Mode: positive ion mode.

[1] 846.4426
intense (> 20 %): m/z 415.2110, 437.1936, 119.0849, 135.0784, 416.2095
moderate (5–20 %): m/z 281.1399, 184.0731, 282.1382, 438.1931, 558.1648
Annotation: Ion formula probably C48H64NO12+. Another ion of the same compound would help confirm this. Retention time: 372 s.
Peak formulas, by exact mass: 119.0849 C9H11+; 184.0731 C9H12O4+•; 282.1382 C22H18+•; 415.2110 C24H31O6+; 416.2095 C16H34NO11+; 437.1936 C26H29O6+; 438.1931 C25H28NO6+

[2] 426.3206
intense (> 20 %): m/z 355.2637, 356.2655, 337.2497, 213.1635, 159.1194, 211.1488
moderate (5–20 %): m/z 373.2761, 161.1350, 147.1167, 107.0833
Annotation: [M+NH4]+ of C24H40O5; a weak lead is cholic acid, CC(CCC(=O)O)C1CCC2C3C(O)CC4CC(O)CCC4(C)C3CC(O)C12C or something close to it. Retention time: 331 s.

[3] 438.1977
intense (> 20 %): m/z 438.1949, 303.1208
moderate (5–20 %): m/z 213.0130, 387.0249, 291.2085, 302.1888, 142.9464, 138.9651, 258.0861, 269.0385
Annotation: Ion formula probably C24H30NaO6+. The selected precursor is its M+1 isotope peak. Retention time: 370 s.

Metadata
Source given for the study: Pseudomonas aeruginosa group
Mass spectrometer: maXis
Sample: material: sputum culture in artificial CF medium; setting: pH 8.5
Dataset: WinCF pH Experiments
